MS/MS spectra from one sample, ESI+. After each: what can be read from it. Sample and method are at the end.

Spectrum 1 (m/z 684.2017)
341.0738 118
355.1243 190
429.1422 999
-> Likely siloxane background ion. This scan alone may not settle the call. Observed at 61.2 min.

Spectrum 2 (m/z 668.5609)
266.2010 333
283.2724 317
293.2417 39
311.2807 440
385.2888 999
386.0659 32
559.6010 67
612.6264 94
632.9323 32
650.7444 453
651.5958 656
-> Best ion formula, uncertain: C43H74NO4+. This scan alone may not settle the call. Much of the strong signal is not assigned to this ion. Observed at 60.8 min.

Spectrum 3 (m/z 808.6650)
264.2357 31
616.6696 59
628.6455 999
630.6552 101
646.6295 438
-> The ion is C48H90NO8+. This scan alone may not settle the call. Observed at 60.4 min.

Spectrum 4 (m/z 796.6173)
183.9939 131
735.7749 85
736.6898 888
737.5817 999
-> Best ion formula, uncertain: C44H88NNaO7P+. This scan alone may not settle the call. Observed at 61.1 min.

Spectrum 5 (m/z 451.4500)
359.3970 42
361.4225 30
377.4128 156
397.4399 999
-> Best ion formula, uncertain: C30H59O2+. Another ion of the same compound would help confirm this. Observed at 61.3 min.
Annotated peaks: 397.4399 = C27H57O+ loss of C3H2O | 377.4128 = C27H53+ loss of C3H6O2

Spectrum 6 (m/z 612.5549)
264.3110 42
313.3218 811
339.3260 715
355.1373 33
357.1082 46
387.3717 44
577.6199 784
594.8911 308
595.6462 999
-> Best ion formula, uncertain: C37H74NO5+. This scan alone may not settle the call. Much of the strong signal is not assigned to this ion. Observed at 61.2 min.

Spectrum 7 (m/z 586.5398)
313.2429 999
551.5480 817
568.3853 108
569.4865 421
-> The ion is C35H72NO5+. This scan alone may not settle the call. Much of the strong signal is not assigned to this ion. Observed at 61.0 min.

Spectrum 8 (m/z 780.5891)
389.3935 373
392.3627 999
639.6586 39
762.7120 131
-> Best ion formula, uncertain: C45H83NO7P+. This scan alone may not settle the call. Observed at 60.4 min.

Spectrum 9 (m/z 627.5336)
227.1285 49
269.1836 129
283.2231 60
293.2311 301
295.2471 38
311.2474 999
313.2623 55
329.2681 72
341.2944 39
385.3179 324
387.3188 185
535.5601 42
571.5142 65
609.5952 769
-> The ion is C41H71O4+. This scan alone may not settle the call. Much of the strong signal is not assigned to this ion. Observed at 61.0 min.

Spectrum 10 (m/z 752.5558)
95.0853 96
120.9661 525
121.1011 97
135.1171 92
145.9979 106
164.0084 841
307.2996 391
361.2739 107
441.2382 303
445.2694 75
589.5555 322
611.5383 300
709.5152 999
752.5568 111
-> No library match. No confident formula. Losses from the precursor: C2H8NO4P to 611.5383. Small ions: 135.1171 C10H15+, 121.1011 C9H13+, 95.0853 C7H11+. Observed at 60.7 min.

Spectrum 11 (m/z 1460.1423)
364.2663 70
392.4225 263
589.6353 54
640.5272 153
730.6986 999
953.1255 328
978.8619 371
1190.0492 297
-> Best ion formula, uncertain: C82H161N2O14P2+. Another ion of the same compound would help confirm this. Observed at 60.6 min.

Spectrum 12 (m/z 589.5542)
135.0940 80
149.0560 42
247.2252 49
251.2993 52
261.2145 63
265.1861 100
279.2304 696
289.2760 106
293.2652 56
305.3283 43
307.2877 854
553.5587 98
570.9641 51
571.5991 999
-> The ion is C39H73O3+. This scan alone may not settle the call. Observed at 60.5 min.

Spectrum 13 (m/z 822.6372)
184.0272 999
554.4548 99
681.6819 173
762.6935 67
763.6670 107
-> Best ion formula, uncertain: C48H89NO7P+. Observed at 60.7 min.

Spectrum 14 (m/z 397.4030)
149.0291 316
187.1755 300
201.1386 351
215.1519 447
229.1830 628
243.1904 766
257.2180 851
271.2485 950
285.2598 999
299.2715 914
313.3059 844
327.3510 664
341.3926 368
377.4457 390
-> Best ion formula, uncertain: C26H53O2+. This scan alone may not settle the call. Much of the strong signal is not assigned to this ion. Observed at 61.3 min.

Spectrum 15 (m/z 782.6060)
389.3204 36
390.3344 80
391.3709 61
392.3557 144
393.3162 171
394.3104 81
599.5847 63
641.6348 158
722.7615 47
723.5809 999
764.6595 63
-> Best ion formula, uncertain: C45H85NO7P+. Much of the strong signal is not assigned to this ion. Observed at 60.1 min.

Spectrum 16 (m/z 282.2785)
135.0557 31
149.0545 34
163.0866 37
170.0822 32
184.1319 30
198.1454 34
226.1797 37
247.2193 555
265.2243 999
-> The ion is C18H36NO+. This scan alone may not settle the call. Much of the strong signal is not assigned to this ion. Observed at 60.2 min.

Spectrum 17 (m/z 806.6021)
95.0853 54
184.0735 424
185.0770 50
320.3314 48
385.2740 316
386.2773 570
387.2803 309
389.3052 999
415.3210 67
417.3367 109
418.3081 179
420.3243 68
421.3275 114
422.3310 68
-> Best ion formula, uncertain: C47H85NO7P+. Observed at 60.5 min.
Annotated peaks: 418.3081 = C22H45NO4P+ | 417.3367 = C27H45O3+ | 415.3210 = C27H43O3+ | 389.3052 = C25H41O3+ | 385.2740 = C25H37O3+ | 320.3314 = C22H42N+ | 184.0735 = C5H15NO4P+ | 95.0853 = C7H11+

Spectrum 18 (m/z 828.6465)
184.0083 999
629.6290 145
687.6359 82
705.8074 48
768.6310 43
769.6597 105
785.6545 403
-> Best ion formula, uncertain: C47H91NO8P+. Observed at 60.9 min.

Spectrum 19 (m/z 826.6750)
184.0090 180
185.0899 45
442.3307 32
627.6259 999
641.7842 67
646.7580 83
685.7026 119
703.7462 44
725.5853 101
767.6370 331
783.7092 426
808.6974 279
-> Tentatively the lipid HexCer 42:1;O4 (C48H93NO10, [M+H-H2O]+). This scan alone may not settle the call. Observed at 60.4 min.
Annotated peaks: 767.6370 = C46H87O8+ loss of C2H5NO | 627.6259 = C40H83O4+ | 184.0090 = C3H6NO8+

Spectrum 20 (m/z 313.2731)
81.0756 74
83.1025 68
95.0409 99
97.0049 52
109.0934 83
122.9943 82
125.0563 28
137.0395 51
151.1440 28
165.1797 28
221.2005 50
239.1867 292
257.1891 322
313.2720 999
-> Best ion formula, uncertain: C19H37O3+. This scan alone may not settle the call. Observed at 61.1 min.

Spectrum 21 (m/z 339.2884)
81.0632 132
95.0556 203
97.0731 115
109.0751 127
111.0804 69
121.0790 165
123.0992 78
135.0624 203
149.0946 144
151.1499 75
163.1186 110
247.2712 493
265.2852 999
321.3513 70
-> The ion is C21H39O3+. This scan alone may not settle the call. Observed at 61.3 min.

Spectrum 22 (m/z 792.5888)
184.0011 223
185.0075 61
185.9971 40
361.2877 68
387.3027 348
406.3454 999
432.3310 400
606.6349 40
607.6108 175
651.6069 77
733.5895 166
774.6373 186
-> Best ion formula, uncertain: C46H83NO7P+. Observed at 60.0 min.
Annotated peaks: 733.5895 = C45H82O5P+ loss of CHNO2 | 651.6069 = C45H79O2+ | 184.0011 = C3H7NO6P+

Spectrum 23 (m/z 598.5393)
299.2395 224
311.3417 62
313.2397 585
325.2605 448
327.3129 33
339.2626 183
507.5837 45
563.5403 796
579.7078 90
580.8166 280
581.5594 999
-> Best ion formula, uncertain: C36H72NO5+. This scan alone may not settle the call. Observed at 60.1 min.

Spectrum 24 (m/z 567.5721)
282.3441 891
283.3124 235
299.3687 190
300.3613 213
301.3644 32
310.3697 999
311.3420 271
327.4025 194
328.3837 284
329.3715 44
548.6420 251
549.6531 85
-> Best ion formula, uncertain: C36H73N2O2+. What was isolated is the M+2 isotope of that ion. Observed at 60.3 min.

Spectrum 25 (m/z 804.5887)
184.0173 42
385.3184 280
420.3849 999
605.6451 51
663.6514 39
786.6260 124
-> The ion is C47H83NO7P+. Class: Glycerophospholipids. This scan alone may not settle the call. Observed at 60.6 min.
Annotated peaks: 420.3849 = C27H50NO2+

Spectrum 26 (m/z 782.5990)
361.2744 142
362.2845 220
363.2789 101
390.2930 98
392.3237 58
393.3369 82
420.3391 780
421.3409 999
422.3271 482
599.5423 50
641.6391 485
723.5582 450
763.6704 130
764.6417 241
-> Best ion formula, uncertain: C45H83NO7P+. What was isolated is the M+2 isotope of that ion. Observed at 61.1 min.

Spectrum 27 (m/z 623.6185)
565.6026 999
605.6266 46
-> Best ion formula, uncertain: C38H79N4O2+. This scan alone may not settle the call. Observed at 60.2 min.
Annotated peaks: 565.6026 = C37H77N2O+ loss of CH2N2O
Candidates for C38H78N4O2 [M+H]+, with the chance of each: 27% CCCCCCCCCCCCCCCC(=O)NCCNCCNCCNC(=O)CCCCCCCCCCCCCCC | 73% not listed

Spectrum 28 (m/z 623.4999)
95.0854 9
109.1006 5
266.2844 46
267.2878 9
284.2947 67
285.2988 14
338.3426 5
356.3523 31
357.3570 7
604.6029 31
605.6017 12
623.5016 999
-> Best ion formula, uncertain: C39H68NaO4+. Another ion of the same compound would help confirm this. Observed at 61.3 min.

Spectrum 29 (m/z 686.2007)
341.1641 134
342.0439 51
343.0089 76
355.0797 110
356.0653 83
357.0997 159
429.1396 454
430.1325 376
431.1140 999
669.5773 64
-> Likely siloxane background ion. This scan alone may not settle the call. Observed at 61.2 min.

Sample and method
Organism: Homo sapiens
Acquired on: LTQ Orbitrap Velos
Sample metadata: treatment: icMERS-CoV infection; method: lipidomics, positive mode; material: Calu-3 2B4 cells; time: 24 hours
Data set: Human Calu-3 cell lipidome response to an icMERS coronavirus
